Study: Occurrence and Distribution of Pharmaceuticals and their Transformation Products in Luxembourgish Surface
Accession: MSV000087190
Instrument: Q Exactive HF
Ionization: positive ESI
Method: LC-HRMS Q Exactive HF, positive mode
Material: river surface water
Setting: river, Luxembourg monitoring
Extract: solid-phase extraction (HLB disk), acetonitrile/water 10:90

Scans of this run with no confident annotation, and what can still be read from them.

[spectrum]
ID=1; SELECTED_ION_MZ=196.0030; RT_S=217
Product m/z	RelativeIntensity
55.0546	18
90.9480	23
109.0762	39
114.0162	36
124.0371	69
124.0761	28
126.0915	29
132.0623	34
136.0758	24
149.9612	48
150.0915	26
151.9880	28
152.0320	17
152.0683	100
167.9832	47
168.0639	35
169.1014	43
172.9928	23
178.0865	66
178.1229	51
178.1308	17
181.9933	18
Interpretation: Probably not a sample metabolite as such: iron adduct ion, FeC4H12O5+. This scan alone may not settle the call. Estimated probability 0.95.

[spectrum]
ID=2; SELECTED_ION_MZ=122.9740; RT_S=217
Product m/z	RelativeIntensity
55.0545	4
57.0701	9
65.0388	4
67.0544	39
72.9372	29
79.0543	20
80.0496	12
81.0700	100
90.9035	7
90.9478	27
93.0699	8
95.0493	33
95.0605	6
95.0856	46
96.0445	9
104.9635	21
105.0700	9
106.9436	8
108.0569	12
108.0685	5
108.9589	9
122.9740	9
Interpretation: Losses from the precursor: H2O to 104.9635, CH4O to 90.9478.

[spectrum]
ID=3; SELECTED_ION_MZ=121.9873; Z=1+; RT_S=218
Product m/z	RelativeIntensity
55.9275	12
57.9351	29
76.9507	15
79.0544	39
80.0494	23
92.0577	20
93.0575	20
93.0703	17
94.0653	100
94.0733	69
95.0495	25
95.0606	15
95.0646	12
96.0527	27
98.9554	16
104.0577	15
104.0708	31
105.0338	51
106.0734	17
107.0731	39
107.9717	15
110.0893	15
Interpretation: No annotation.

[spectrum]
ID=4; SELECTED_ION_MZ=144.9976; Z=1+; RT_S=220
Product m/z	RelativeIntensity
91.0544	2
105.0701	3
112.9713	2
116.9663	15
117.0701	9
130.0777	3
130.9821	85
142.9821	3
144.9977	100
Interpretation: Likely inorganic or metal-containing ion. Estimated probability 0.80.

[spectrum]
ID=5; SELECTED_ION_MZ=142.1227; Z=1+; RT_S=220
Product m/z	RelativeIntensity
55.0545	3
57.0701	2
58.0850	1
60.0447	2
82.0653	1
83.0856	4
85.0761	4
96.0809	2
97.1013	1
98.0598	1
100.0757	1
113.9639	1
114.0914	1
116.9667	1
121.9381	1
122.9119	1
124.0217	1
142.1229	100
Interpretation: Composition C8H16NO+; not identified further. Estimated probability 0.98.
Ranked candidates for C8H15NO [M+H]+: N-Cyclohexylacetamide, CC(=O)NC1CCCCC1: 0.13; 6-propylpiperidin-2-one, CCCC1CCCC(=O)N1: 0.04; not listed: 0.83
Peak formulas, by exact mass: 55.0545 C4H7+ loss of C4H9NO; 57.0701 C4H9+ loss of C4H7NO; 60.0447 C2H6NO+ loss of C6H10; 82.0653 C5H8N+ loss of C3H8O; 83.0856 C6H11+ loss of C2H5NO; 96.0809 C6H10N+ loss of C2H6O; 97.1013 C7H13+ loss of CH3NO; 98.0598 C5H8NO+ loss of C3H8; 100.0757 C5H10NO+ loss of C3H6; 114.0914 C6H12NO+ loss of C2H4; 142.1229 precursor

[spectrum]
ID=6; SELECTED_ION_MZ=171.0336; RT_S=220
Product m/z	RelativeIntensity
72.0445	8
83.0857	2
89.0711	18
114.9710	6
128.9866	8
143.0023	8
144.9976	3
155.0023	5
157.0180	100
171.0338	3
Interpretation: Probably not a sample metabolite as such: calcium adduct ion, CaC7H10NNa+. Estimated probability 0.72.

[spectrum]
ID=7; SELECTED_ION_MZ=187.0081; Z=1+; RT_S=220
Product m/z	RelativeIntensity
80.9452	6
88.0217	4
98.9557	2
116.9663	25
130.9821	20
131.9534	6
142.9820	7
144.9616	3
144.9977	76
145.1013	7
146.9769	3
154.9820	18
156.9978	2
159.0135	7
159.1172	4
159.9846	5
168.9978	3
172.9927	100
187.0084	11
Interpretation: Losses from the precursor: CH4O to 154.9820, C2H2O to 144.9977.

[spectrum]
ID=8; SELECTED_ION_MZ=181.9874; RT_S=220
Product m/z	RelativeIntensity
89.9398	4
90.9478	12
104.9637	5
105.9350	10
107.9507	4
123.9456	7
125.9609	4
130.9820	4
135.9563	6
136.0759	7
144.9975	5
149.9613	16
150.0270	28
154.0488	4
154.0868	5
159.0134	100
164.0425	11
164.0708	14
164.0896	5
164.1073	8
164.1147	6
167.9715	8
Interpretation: Probably not a sample metabolite as such: iron adduct ion, FeC3H10O5+. This scan alone may not settle the call. Estimated probability 0.95.

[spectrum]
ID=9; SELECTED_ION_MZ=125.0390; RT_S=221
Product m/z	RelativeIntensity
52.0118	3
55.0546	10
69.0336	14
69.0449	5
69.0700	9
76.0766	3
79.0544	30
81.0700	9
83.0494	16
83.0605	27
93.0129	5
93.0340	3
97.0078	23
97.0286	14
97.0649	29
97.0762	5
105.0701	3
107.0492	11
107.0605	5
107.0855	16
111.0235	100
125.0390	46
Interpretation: Losses from the precursor: C2H4 to 97.0078.

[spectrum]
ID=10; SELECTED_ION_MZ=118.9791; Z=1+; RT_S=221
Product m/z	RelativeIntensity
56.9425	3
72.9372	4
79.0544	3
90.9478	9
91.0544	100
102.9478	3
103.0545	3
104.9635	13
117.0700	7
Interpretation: Unknown.

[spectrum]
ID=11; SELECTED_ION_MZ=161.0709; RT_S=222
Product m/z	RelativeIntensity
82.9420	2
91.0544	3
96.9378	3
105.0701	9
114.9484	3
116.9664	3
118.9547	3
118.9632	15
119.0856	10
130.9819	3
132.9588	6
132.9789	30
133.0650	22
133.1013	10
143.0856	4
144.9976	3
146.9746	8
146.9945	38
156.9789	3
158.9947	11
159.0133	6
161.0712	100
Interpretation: Ion formula probably C9H9N2O+. This scan alone may not settle the call.

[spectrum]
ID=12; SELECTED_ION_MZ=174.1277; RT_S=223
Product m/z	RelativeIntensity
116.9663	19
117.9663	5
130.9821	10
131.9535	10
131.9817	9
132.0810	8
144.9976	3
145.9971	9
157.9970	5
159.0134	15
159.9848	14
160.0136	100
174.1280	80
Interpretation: Composition C12H16N+; not identified further. Another ion of the same compound would help confirm this. Some main peaks are unassigned, so the spectrum may be mixed.

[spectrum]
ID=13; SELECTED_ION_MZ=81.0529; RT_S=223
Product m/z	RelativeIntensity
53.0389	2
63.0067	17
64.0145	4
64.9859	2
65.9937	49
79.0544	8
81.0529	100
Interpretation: Ion formula probably C5H6N+. The selected precursor is its M+1 isotope peak.

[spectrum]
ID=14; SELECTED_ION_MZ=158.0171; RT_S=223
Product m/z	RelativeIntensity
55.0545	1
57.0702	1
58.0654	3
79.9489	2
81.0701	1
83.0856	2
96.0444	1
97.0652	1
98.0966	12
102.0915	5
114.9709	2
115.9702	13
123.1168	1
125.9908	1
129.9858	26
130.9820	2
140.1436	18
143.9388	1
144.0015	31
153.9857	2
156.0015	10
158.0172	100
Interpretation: Likely metal adduct ion. Estimated probability 0.65.

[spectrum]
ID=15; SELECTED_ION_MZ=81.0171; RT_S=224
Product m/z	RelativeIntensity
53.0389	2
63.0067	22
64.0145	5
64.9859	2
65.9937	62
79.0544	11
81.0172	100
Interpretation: Losses from the precursor: H2O to 63.0067.

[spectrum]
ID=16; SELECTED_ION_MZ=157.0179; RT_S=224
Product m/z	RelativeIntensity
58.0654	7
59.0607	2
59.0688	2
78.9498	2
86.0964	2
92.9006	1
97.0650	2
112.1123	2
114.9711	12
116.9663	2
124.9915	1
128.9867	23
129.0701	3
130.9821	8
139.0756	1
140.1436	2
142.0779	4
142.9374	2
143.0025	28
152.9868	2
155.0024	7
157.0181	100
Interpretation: Losses from the precursor: C2H4 to 128.9867, C3H6 to 114.9711.

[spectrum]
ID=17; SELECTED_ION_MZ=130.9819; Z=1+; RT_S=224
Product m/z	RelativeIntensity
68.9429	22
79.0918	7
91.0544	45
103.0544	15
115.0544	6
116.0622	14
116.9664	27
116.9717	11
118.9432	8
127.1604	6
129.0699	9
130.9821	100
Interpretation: No annotation.

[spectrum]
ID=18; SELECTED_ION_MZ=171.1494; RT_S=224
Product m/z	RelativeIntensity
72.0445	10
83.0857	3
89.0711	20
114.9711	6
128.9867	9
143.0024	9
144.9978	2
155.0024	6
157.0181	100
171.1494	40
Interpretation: Ion formula probably C9H19N2O+. Some main peaks are unassigned, so the spectrum may be mixed.

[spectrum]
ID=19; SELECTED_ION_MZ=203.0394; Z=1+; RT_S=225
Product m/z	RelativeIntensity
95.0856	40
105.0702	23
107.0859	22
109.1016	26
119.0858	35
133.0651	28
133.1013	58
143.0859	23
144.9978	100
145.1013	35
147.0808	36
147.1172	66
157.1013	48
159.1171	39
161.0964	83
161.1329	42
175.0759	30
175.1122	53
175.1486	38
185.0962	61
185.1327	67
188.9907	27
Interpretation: Small ions: 107.0859 C8H11+, 105.0702 C8H9+, 95.0856 C7H11+.

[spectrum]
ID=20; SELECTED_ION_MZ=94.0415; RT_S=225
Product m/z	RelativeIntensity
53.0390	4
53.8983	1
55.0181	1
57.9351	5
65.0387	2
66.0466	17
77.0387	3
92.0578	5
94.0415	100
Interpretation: Losses from the precursor: CO to 66.0466. Small ions: 77.0387 C6H5+, 65.0387 C5H5+, 55.0181 C3H3O+, 53.0390 C4H5+.

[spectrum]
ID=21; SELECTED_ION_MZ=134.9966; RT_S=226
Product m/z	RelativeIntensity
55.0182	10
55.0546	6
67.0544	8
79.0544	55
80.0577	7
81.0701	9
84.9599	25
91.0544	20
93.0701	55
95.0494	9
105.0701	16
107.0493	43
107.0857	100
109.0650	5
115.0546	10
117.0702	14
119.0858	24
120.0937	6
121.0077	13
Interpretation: Small ions: 55.0182 C3H3O+.

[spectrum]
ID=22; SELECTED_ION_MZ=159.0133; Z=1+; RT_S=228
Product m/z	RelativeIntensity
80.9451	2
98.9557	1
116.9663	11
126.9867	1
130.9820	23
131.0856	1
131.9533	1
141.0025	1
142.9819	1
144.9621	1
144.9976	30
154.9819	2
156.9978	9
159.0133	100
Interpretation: Losses from the precursor: C2H4 to 130.9820, C3H6 to 116.9663.
